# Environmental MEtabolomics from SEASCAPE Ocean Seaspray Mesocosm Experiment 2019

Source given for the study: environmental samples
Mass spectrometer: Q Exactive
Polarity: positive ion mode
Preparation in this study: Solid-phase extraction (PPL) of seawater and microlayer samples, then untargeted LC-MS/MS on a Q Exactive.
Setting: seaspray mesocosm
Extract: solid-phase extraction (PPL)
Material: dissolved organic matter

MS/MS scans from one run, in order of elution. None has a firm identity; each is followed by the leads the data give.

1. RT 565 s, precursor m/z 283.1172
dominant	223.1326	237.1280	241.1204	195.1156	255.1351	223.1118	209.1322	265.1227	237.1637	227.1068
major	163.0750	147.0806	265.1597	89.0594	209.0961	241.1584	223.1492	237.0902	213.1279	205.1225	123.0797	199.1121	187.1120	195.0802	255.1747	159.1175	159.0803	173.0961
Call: Tentative composition C14H19O6+. A better scan would help confirm this.

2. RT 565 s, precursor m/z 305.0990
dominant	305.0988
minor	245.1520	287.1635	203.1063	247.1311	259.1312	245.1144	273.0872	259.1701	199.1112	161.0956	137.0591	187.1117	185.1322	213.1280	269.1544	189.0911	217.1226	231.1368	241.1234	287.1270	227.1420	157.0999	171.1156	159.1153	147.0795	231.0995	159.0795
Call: Tentative composition C14H18NaO6+. A better scan would help confirm this.

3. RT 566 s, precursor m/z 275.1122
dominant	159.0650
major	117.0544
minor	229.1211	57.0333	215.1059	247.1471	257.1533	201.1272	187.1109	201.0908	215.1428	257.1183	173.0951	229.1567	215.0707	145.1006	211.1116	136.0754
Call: Tentative composition C12H19O7+. Confidence 0.57.
Peaks:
- 57.0333 = C3H5O+
- 117.0544 = C5H9O3+
- 145.1006 = C11H13+
- 159.0650 = C7H11O4+
Ranked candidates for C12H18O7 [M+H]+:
- 2,3-diacetyloxypropyl 4-oxopentanoate, CC(=O)CCC(=O)OCC(COC(C)=O)OC(C)=O 9%
- CC(=O)CCC(=O)OC(COC(C)=O)COC(C)=O (in silico) 8%
- not listed 83%

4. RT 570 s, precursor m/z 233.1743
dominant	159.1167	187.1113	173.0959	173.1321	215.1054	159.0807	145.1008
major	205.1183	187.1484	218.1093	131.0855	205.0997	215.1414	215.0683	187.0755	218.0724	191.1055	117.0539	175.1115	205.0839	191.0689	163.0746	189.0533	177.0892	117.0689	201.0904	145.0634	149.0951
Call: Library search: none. Formula: undetermined. Fragments with one fitting formula: 117.0539 C5H9O3+.

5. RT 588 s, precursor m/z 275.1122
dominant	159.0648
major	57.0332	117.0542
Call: Tentative composition C12H19O7+. Confidence 0.57.
Peaks:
- 57.0332 = C3H5O+
- 117.0542 = C5H9O3+
- 159.0648 = C7H11O4+
Ranked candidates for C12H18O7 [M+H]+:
- 2,3-diacetyloxypropyl 4-oxopentanoate, CC(=O)CCC(=O)OCC(COC(C)=O)OC(C)=O 9%
- CC(=O)CCC(=O)OC(COC(C)=O)COC(C)=O (in silico) 8%
- not listed 83%

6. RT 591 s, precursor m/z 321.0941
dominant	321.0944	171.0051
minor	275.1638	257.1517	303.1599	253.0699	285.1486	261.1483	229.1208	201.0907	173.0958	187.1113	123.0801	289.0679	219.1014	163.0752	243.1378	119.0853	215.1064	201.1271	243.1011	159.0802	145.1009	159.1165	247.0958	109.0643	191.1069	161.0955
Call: Tentative composition C14H18NaO7+. Another ion of the same compound would help confirm this. Confidence 0.59.
Peaks:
- 109.0643 = C7H9O+
- 119.0853 = C9H11+
- 123.0801 = C8H11O+
- 145.1009 = C11H13+
- 159.0802 = C11H11O+
- 159.1165 = C12H15+
- 161.0955 = C11H13O+
- 163.0752 = C10H11O2+
- 173.0958 = C12H13O+
- 191.1069 = C12H15O2+
- 201.0907 = C13H13O2+
- 219.1014 = C13H15O3+
- 247.0958 = C14H15O4+ (H3NaO3 lost)
- 253.0699 = C12H13O6+ (C2H5NaO lost)
- 289.0679 = C13H14NaO6+ (CH4O lost)
- 321.0944 = C14H18NaO7+ precursor

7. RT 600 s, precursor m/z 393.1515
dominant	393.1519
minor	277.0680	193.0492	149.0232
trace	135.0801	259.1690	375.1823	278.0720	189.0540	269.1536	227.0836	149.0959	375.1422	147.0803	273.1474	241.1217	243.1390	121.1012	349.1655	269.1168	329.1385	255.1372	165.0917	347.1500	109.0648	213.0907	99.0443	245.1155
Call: C18H26NaO8+; most likely C18H26O8 as [M+Na]+. No structure assigned. Class: Benzene and substituted derivatives. A better scan would help confirm this. Confidence 0.88.
Peaks:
- 99.0443 = C5H7O2+
- 109.0648 = C7H9O+
- 121.1012 = C9H13+
- 135.0801 = C9H11O+
- 147.0803 = C10H11O+
- 149.0232 = C8H5O3+
- 149.0959 = C10H13O+
- 189.0540 = C11H9O3+
- 193.0492 = C10H9O4+
- 213.0907 = C14H13O2+
- 241.1217 = C16H17O2+
- 255.1372 = C17H19O2+
- 269.1168 = C17H17O3+
- 273.1474 = C17H21O3+
- 277.0680 = C12H14NaO6+
- 393.1519 = C18H26NaO8+ precursor

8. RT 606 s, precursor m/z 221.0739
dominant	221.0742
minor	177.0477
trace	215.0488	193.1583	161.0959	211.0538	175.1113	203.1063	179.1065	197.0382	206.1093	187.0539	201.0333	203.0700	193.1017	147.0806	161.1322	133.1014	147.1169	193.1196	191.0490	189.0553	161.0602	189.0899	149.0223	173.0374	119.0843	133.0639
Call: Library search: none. Formula: undetermined.

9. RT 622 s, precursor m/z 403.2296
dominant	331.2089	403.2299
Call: Tentative composition C18H36NaO8+. Confidence 0.83.
Peaks:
- 331.2089 = C15H32NaO6+ (C3H4O2 lost)
- 403.2299 = C18H36NaO8+ precursor

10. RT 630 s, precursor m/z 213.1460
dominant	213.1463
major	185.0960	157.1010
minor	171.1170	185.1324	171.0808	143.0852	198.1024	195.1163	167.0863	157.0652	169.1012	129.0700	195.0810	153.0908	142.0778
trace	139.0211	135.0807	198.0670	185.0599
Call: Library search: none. Formula: undetermined. Fragments with one fitting formula: 153.0908 C9H13O2+.

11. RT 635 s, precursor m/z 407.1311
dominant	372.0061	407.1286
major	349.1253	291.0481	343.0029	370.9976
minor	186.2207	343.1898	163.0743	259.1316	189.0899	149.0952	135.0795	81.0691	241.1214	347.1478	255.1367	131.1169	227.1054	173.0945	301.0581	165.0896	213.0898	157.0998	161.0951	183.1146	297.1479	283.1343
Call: Tentative composition C18H24NaO9+. A better scan would help confirm this.

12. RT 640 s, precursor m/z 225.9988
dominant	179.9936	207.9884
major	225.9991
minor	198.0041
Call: [M+H]+ of C9H7NO2S2, probably 2-(1,3-benzothiazol-2-ylsulfanyl)acetic acid, O=C(O)CSc1nc2ccccc2s1. Confidence 0.79.
Peaks:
- 179.9936 = C8H6NS2+ (CH2O2 lost)
- 198.0041 = C8H8NOS2+ (CO lost)
- 207.9884 = C9H6NOS2+ (H2O lost)
- 225.9991 = C9H8NO2S2+ precursor
Ranked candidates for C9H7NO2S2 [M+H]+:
- 2-(1,3-benzothiazol-2-ylsulfanyl)acetic acid, O=C(O)CSc1nc2ccccc2s1 79%
- not listed 21%

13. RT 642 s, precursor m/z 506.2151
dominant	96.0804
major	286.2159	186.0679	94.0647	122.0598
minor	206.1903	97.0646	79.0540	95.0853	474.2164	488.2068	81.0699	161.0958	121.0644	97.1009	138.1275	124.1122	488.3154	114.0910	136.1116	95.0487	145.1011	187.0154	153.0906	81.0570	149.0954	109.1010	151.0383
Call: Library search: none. Ranked ion formulas (unconfirmed): C29H32NO7+, score 0.49; C22H37NO10P+, score 0.48. Fragments with one fitting formula: 138.1275 C9H16N+, 136.1116 C9H14N+, 124.1122 C8H14N+, 122.0598 C7H8NO+, 121.0644 C8H9O+, 114.0910 C6H12NO+, 97.1009 C7H13+, 97.0646 C6H9O+, 96.0804 C6H10N+, 95.0853 C7H11+, 94.0647 C6H8N+, 81.0699 C6H9+, 79.0540 C6H7+.

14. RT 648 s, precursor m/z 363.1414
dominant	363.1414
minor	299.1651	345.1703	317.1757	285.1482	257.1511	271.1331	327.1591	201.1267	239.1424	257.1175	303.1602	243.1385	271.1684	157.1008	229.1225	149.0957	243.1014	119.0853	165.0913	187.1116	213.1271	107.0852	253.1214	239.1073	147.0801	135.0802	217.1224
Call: Tentative composition C17H24NaO7+. A better scan would help confirm this. Confidence 0.66.
Peaks:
- 107.0852 = C8H11+
- 119.0853 = C9H11+
- 135.0802 = C9H11O+
- 147.0801 = C10H11O+
- 149.0957 = C10H13O+
- 157.1008 = C12H13+
- 165.0913 = C10H13O2+
- 187.1116 = C13H15O+
- 201.1267 = C14H17O+
- 213.1271 = C15H17O+
- 217.1224 = C14H17O2+
- 229.1225 = C15H17O2+
- 243.1014 = C15H15O3+
- 257.1175 = C16H17O3+
- 257.1511 = C15H22NaO2+
- 271.1331 = C17H19O3+ (H5NaO4 lost)
- 363.1414 = C17H24NaO7+ precursor

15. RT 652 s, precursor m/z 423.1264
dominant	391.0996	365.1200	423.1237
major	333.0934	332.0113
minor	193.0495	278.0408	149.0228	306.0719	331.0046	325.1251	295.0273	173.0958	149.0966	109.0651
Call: C18H24NaO10+; most likely C18H24O10 as [M+Na]+. No structure assigned. Confidence 0.86.
Peaks:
- 109.0651 = C7H9O+
- 149.0228 = C8H5O3+
- 149.0966 = C10H13O+
- 173.0958 = C12H13O+
- 193.0495 = C10H9O4+
- 325.1251 = C14H22NaO7+ (C4H2O3 lost)
- 333.0934 = C15H18NaO7+ (C3H6O3 lost)
- 365.1200 = C16H22NaO8+ (C2H2O2 lost)
- 391.0996 = C17H20NaO9+ (CH4O lost)
- 423.1237 = C18H24NaO10+ precursor

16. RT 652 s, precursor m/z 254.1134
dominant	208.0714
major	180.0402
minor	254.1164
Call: C11H16N3O4+; most likely C11H15N3O4 as [M+H]+. No structure assigned. Confidence 0.75.
Peaks:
- 180.0402 = C7H6N3O3+ (C4H10O lost)
- 208.0714 = C9H10N3O3+ (C2H6O lost)
Ranked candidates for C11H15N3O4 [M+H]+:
- diethyl 2-[(1H-pyrazol-5-ylamino)methylidene]propanedioate, CCOC(=O)C(=CNc1ccn[nH]1)C(=O)OCC 6%
- diethyl 2,6-diaminopyridine-3,5-dicarboxylate, CCOC(=O)c1cc(C(=O)OCC)c(N)nc1N 5%
- not listed 89%

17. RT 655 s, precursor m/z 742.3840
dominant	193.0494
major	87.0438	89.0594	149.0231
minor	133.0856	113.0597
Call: C33H60NO17+; most likely C33H56O17 as [M+NH4]+. No structure assigned. Confidence 0.83.
Peaks:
- 87.0438 = C4H7O2+
- 89.0594 = C4H9O2+
- 113.0597 = C6H9O2+
- 133.0856 = C6H13O3+
- 149.0231 = C8H5O3+
- 193.0494 = C10H9O4+

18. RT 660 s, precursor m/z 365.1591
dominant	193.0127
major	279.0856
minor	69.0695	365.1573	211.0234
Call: Tentative composition C19H25O7+. Confidence 0.83.
Peaks:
- 69.0695 = C5H9+
- 193.0127 = C9H5O5+
- 211.0234 = C9H7O6+
- 279.0856 = C14H15O6+ (C5H10O lost)
- 365.1573 = C19H25O7+ precursor

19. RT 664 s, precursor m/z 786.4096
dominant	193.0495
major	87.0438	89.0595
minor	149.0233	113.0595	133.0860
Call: Tentative composition C35H64NO18+. Confidence 0.53.
Peaks:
- 87.0438 = C4H7O2+
- 89.0595 = C4H9O2+
- 113.0595 = C6H9O2+
- 133.0860 = C6H13O3+
- 149.0233 = C8H5O3+
- 193.0495 = C10H9O4+
